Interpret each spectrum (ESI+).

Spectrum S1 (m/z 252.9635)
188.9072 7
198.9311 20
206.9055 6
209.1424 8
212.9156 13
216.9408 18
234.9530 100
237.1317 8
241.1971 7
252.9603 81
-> Likely inorganic or metal-containing ion. tR 3.2 min.

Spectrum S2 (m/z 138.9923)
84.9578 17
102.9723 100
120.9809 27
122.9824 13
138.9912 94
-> Probably not a sample metabolite as such: calcium adduct ion, CaCH7O5+. tR 3.2 min.

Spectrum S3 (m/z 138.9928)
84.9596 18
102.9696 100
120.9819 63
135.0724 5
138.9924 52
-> Probably not a sample metabolite as such: calcium adduct ion, CaCH7O5+. tR 3.3 min.

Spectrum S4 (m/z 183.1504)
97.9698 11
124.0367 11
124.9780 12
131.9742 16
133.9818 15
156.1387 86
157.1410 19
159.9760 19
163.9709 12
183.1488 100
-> Ion formula C10H19N2O+; adduct and structure open. This scan alone may not settle the call. tR 3.3 min.

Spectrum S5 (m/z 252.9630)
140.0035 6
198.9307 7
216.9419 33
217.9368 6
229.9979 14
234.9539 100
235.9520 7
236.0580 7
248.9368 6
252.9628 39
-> Likely inorganic or metal-containing ion. tR 3.2 min.

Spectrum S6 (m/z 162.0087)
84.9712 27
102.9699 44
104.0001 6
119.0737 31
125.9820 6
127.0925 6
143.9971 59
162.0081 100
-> Likely inorganic or metal-containing ion. This scan alone may not settle the call. tR 3.2 min.

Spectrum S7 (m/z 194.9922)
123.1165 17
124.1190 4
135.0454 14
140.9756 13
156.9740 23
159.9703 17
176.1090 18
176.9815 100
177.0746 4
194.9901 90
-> Likely inorganic or metal-containing ion. This scan alone may not settle the call. tR 3.3 min.

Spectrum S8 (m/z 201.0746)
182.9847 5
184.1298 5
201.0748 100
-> Likely inorganic or metal-containing ion. This scan alone may not settle the call. tR 3.2 min.

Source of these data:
Source: Homo sapiens
Acquired on: maXis
Method: C18 reverse phase, ESI positive, maXis
Material: facial skin swab
Clinical group: healthy
Extract: ethanol-water 1:1
Data set: Shiseido skin samples
Repository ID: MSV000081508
